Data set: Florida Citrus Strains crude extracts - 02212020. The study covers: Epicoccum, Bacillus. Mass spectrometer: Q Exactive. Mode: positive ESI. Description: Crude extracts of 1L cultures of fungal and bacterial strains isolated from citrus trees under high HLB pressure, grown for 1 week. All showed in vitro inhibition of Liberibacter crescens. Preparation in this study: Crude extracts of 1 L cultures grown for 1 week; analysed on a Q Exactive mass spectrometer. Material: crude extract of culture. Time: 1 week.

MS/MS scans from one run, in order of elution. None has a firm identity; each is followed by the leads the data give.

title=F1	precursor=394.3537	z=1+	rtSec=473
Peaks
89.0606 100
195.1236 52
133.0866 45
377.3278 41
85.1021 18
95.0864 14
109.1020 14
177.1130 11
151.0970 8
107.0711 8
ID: Ion C21H48NO5+, likely [M+NH4]+ of C21H44O5; structure open. Likely class: Organooxygen compounds.
Assigned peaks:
- 85.1021 C6H13+
- 95.0864 C7H11+
- 107.0711 C4H11O3+
- 109.1020 C8H13+
- 151.0970 C6H15O4+
- 195.1236 C8H19O5+
- 377.3278 C21H45O5+ loss of NH3
Ranked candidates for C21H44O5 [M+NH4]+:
- 2-[2-[2-(2-tridecoxyethoxy)ethoxy]ethoxy]ethanol, CCCCCCCCCCCCCOCCOCCOCCOCCO, p=13%
- 2-[2-[2-(2-tridecan-7-yloxyethoxy)ethoxy]ethoxy]ethanol, CCCCCCC(CCCCCC)OCCOCCOCCOCCO, p=6%
- CCCCCCCCCCCC(C)OCCOCCOCCOCCO (in silico), p=4%
- not listed, p=77%

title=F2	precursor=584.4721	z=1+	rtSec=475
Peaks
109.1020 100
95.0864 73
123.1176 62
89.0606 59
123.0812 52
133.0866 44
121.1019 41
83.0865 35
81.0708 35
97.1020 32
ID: Low-mass fragments fit 133.0866 C6H13O3+, 123.1176 C9H15+, 123.0812 C8H11O+, 121.1019 C9H13+, 109.1020 C8H13+, 97.1020 C7H13+, 95.0864 C7H11+, 89.0606 C4H9O2+, 83.0865 C6H11+, 81.0708 C6H9+.

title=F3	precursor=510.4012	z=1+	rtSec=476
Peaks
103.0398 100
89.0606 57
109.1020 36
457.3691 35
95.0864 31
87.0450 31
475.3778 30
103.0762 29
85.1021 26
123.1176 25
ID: Ion C26H56NO8+, likely [M+NH4]+ of C26H52O8; structure open. This scan alone may not settle the call.
Assigned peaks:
- 85.1021 C6H13+
- 87.0450 C4H7O2+
- 89.0606 C4H9O2+
- 95.0864 C7H11+
- 103.0398 C4H7O3+
- 103.0762 C5H11O2+
- 109.1020 C8H13+
- 123.1176 C9H15+
Ranked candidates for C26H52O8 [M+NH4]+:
- CCCCCCCCCCCCCCOCCOCCOCCOCCOCCOCC(=O)O, p=10%
- not listed, p=90%

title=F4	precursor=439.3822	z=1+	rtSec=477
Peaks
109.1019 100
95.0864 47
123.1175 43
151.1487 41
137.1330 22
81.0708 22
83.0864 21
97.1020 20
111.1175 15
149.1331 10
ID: Ion C27H51O4+, likely [M+H]+ of C27H50O4; structure open.
Assigned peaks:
- 81.0708 C6H9+
- 83.0864 C6H11+
- 95.0864 C7H11+
- 97.1020 C7H13+
- 109.1019 C8H13+
- 111.1175 C8H15+
- 123.1175 C9H15+
- 137.1330 C10H17+
- 149.1331 C11H17+
- 151.1487 C11H19+

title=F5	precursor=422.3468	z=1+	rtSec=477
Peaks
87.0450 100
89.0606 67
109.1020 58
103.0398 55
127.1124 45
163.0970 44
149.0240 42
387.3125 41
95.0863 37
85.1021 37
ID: Low-mass fragments fit 127.1124 C8H15O+, 109.1020 C8H13+, 103.0398 C4H7O3+, 95.0863 C7H11+, 89.0606 C4H9O2+, 87.0450 C4H7O2+, 85.1021 C6H13+.

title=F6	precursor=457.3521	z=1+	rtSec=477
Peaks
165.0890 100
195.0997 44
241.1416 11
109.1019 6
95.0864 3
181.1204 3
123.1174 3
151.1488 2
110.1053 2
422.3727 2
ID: Ion formula probably C24H50NaO6+. Another ion of the same compound would help confirm this.
Assigned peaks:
- 109.1019 C8H13+
- 241.1416 C11H22NaO4+

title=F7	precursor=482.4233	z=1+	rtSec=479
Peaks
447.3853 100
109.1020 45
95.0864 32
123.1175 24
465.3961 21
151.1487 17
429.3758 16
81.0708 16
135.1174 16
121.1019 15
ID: Losses from the precursor: NH3 to 465.3961, H2O + NH3 to 447.3853. Ranked ion formulas (unconfirmed): C29H56NO4+, score 0.86. Under C29H56NO4+: main product ions: 465.3961 C29H53O4+, 447.3853 C29H51O3+, 429.3758 C29H49O2+, 151.1487 C11H19+, 135.1174 C10H15+, 123.1175 C9H15+, 121.1019 C9H13+, 109.1020 C8H13+, 95.0864 C7H11+, 81.0708 C6H9+.

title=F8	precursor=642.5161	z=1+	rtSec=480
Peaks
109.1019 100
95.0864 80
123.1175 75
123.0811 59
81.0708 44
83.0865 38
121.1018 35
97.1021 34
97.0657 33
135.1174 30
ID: Ion C33H72NO10+, likely [M+NH4]+ of C33H68O10; structure open. This scan alone may not settle the call.
Assigned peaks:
- 81.0708 C6H9+
- 83.0865 C6H11+
- 95.0864 C7H11+
- 97.0657 C6H9O+
- 97.1021 C7H13+
- 109.1019 C8H13+
- 121.1018 C9H13+
- 123.0811 C8H11O+
- 123.1175 C9H15+
- 135.1174 C10H15+
Ranked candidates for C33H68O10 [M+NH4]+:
- CCCCCCCCCCCCCCCOCCOCCOCCOCCOCCOCCOCCOCCOCCO, p=35%
- not listed, p=65%

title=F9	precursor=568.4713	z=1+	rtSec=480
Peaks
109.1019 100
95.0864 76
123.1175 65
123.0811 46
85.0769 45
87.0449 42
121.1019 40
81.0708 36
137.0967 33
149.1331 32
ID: Low-mass fragments fit 149.1331 C11H17+, 137.0967 C9H13O+, 123.1175 C9H15+, 123.0811 C8H11O+, 121.1019 C9H13+, 109.1019 C8H13+, 95.0864 C7H11+, 87.0449 C4H7O2+, 85.0769 C4H9N2+, 81.0708 C6H9+. Ranked ion formulas (unconfirmed): C32H62N3O5+, score 0.23.

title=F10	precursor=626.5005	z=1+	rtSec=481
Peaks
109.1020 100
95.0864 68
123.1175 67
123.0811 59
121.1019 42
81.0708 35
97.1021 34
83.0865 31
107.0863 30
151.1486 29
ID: Ion C36H68NO7+, likely [M+NH4]+ of C36H64O7; structure open.
Assigned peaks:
- 81.0708 C6H9+
- 83.0865 C6H11+
- 95.0864 C7H11+
- 97.1021 C7H13+
- 107.0863 C8H11+
- 109.1020 C8H13+
- 121.1019 C9H13+
- 123.0811 C8H11O+
- 123.1175 C9H15+
- 151.1486 C11H19+

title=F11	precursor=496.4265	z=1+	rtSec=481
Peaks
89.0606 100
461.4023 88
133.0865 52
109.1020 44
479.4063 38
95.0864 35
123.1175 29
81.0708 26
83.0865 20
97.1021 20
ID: Low-mass fragments fit 133.0865 C6H13O3+, 123.1175 C9H15+, 109.1020 C8H13+, 97.1021 C7H13+, 95.0864 C7H11+, 89.0606 C4H9O2+, 83.0865 C6H11+, 81.0708 C6H9+.

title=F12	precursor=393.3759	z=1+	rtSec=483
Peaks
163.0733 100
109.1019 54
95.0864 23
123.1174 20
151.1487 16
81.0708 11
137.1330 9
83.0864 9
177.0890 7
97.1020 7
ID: Low-mass fragments fit 151.1487 C11H19+, 137.1330 C10H17+, 123.1174 C9H15+, 109.1019 C8H13+, 97.1020 C7H13+, 95.0864 C7H11+, 83.0864 C6H11+, 81.0708 C6H9+.

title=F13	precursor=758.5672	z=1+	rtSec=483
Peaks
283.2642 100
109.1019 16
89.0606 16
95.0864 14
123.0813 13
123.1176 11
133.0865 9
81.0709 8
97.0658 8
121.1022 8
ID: Low-mass fragments fit 133.0865 C6H13O3+, 123.1176 C9H15+, 123.0813 C8H11O+, 121.1022 C9H13+, 109.1019 C8H13+, 97.0658 C6H9O+, 95.0864 C7H11+, 89.0606 C4H9O2+, 81.0709 C6H9+.

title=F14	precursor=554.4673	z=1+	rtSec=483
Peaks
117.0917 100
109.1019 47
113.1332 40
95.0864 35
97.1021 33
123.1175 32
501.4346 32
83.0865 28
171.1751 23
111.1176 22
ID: Low-mass fragments fit 171.1751 C11H23O+, 123.1175 C9H15+, 117.0917 C6H13O2+, 113.1332 C8H17+, 111.1176 C8H15+, 109.1019 C8H13+, 97.1021 C7H13+, 95.0864 C7H11+, 83.0865 C6H11+.

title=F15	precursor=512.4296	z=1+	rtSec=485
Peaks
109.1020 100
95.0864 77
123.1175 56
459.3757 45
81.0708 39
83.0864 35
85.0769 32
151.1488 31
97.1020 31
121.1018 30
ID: Low-mass fragments fit 151.1488 C11H19+, 123.1175 C9H15+, 121.1018 C9H13+, 109.1020 C8H13+, 97.1020 C7H13+, 95.0864 C7H11+, 85.0769 C4H9N2+, 83.0864 C6H11+, 81.0708 C6H9+.
